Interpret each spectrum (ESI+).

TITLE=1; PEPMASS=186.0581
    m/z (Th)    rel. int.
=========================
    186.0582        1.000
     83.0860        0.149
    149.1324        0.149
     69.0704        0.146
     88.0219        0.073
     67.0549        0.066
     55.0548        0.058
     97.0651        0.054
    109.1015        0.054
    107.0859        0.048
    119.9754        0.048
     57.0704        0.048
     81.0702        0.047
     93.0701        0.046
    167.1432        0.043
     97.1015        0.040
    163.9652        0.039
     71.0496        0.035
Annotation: Best ion formula, uncertain: C8H12NO2S+. The call may need more than this one scan. Estimated probability 0.52. Retention 1039 s.
Peak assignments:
- 55.0548 C4H7+ (loss of C4H5NO2S)
- 57.0704 C4H9+ (loss of C4H3NO2S)
- 67.0549 C5H7+ (loss of C3H5NO2S)
- 69.0704 C5H9+ (loss of C3H3NO2S)
- 71.0496 C4H7O+ (loss of C4H5NOS)
- 81.0702 C6H9+ (loss of C2H3NO2S)
- 83.0860 C6H11+ (loss of C2HNO2S)
- 88.0219 C3H6NS+ (loss of C5H6O2)
- 93.0701 C7H9+ (loss of CH3NO2S)
- 97.0651 C6H9O+ (loss of C2H3NOS)
- 107.0859 C8H11+ (loss of HNO2S)
- 186.0582 C8H12NO2S+ precursor

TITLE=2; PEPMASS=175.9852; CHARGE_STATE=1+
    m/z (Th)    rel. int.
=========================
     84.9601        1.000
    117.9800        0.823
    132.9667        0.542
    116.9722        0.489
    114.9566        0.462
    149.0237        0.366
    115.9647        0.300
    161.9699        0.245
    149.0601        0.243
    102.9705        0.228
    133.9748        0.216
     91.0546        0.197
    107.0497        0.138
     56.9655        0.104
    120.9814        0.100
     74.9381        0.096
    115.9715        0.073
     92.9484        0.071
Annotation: Likely inorganic or metal-containing ion. Estimated probability 0.80. Retention 1040 s.

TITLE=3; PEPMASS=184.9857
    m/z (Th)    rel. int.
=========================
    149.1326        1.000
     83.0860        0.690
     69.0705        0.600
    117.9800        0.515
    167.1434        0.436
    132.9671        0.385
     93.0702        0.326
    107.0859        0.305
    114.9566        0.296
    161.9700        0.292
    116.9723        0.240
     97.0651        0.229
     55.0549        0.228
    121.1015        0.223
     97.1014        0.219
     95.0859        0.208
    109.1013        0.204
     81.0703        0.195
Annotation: Likely inorganic or metal-containing ion. A better scan would help confirm this. Estimated probability 0.78. Retention 1041 s.

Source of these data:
Species: Pavona decussata
MS platform: ThermoTM Q-ExactiveTM mass spectrometer
Preparation in this study: Coral metabolite extracts analysed by UPLC coupled to quadrupole-Orbitrap mass spectrometry (Q Exactive).
Material: coral
Data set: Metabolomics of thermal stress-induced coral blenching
